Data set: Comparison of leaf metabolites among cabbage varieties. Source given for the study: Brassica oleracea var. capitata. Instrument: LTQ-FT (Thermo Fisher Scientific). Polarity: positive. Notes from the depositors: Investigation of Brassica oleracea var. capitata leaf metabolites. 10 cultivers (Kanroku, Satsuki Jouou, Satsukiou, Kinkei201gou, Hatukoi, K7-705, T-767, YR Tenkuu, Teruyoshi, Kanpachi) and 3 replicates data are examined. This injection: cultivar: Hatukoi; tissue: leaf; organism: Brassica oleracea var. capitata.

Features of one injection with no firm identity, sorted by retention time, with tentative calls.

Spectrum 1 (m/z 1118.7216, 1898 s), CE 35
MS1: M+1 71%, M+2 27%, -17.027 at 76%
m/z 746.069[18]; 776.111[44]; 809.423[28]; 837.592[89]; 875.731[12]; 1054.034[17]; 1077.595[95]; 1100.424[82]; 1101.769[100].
Tentative composition C60H96N9O11+. This ion alone may not settle the call. Much of the strong signal is not assigned to this ion.

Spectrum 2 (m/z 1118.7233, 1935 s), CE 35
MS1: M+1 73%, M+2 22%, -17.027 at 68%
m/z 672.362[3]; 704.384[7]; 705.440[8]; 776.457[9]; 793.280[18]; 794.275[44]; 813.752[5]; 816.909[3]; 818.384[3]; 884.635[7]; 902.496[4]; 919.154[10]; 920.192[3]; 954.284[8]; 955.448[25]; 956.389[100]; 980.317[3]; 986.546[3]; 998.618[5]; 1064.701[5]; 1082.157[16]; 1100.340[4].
Tentative composition C60H96N9O11+. This ion alone may not settle the call. Much of the strong signal is not assigned to this ion.

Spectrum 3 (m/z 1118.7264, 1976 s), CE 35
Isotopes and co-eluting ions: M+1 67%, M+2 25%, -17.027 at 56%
m/z 654.370[4]; 703.461[7]; 704.615[3]; 765.510[3]; 775.642[4]; 792.625[15]; 793.419[23]; 794.413[70]; 835.640[6]; 860.147[11]; 884.541[5]; 901.639[6]; 902.490[11] C49H68N5O11+; 918.152[3]; 954.824[10]; 955.724[19]; 956.437[100]; 966.403[4]; 980.436[3]; 998.486[5]; 1064.467[3]; 1082.287[5].
Tentative composition C60H96N9O11+. This ion alone may not settle the call. Estimated probability 0.81.

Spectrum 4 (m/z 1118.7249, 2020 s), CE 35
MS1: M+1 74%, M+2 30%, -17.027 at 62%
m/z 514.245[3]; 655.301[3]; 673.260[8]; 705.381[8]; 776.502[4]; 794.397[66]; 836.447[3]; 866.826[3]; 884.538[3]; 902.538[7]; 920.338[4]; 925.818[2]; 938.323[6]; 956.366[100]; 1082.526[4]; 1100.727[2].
Tentative composition C60H96N9O11+. This ion alone may not settle the call. Much of the strong signal is not assigned to this ion.

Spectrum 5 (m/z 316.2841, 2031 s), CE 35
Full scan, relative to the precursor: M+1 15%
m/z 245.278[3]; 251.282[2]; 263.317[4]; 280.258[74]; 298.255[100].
Composition C18H38NO3+; not identified further. This scan alone may not settle the call. Much of the strong signal is not assigned to this ion.

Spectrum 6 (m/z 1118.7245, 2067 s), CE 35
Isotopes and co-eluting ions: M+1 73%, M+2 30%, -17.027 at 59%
m/z 673.609[7]; 687.567[2]; 693.951[2]; 705.416[6]; 748.377[3]; 771.266[2]; 776.392[6]; 794.440[85]; 808.370[5] C38H50N9O11+; 818.451[6]; 836.180[6]; 860.435[3]; 877.406[2]; 884.609[6]; 902.501[5] C48H68N7O10+; 920.521[18]; 938.297[3]; 956.304[100]; 1064.761[3]; 1082.508[6]; 1100.318[2]; 1101.032[3].
Tentative composition C60H96N9O11+. This ion alone may not settle the call. Estimated probability 0.73.

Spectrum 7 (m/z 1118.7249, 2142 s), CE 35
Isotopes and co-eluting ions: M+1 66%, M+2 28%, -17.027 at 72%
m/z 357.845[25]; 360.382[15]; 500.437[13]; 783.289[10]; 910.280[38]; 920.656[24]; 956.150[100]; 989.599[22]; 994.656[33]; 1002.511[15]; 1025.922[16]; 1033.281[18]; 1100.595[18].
Tentative composition C60H96N9O11+. This ion alone may not settle the call. Much of the strong signal is not assigned to this ion.

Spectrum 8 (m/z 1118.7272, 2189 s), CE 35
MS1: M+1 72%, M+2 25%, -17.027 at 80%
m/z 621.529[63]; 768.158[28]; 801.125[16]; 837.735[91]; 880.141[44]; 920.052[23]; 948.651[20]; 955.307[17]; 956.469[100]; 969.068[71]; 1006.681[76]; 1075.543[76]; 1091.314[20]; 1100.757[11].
Tentative composition C60H96N9O11+. This ion alone may not settle the call. Much of the strong signal is not assigned to this ion.

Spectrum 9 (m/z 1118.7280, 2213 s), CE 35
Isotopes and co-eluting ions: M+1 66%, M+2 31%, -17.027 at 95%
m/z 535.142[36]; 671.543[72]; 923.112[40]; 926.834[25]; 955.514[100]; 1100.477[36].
Tentative composition C60H96N9O11+. This ion alone may not settle the call. Much of the strong signal is not assigned to this ion.

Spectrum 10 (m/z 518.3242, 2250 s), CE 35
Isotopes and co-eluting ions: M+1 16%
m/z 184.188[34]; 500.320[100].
Tentative composition C26H49NO7P+. This scan alone may not settle the call.

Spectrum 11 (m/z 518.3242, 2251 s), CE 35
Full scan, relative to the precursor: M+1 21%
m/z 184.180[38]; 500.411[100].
Tentative composition C26H49NO7P+. This scan alone may not settle the call. Much of the strong signal is not assigned to this ion.

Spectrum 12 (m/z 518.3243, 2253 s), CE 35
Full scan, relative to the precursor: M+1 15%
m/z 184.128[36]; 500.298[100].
Tentative composition C26H49NO7P+. This scan alone may not settle the call. Much of the strong signal is not assigned to this ion.

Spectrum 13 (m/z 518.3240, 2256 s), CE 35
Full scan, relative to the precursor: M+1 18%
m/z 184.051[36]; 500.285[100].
Probably LPC 18:3, C26H48NO7P, as [M+H]+. This scan alone may not settle the call. Estimated probability 0.73.

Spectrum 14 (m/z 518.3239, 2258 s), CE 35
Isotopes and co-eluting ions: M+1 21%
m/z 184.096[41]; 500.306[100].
Composition C26H49NO7P+; not identified further. This scan alone may not settle the call.

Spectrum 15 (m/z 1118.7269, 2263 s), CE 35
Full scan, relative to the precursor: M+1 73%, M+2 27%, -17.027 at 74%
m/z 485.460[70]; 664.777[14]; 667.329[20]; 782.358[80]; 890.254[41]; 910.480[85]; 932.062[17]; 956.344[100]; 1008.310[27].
Tentative composition C60H96N9O11+. This ion alone may not settle the call. Much of the strong signal is not assigned to this ion.
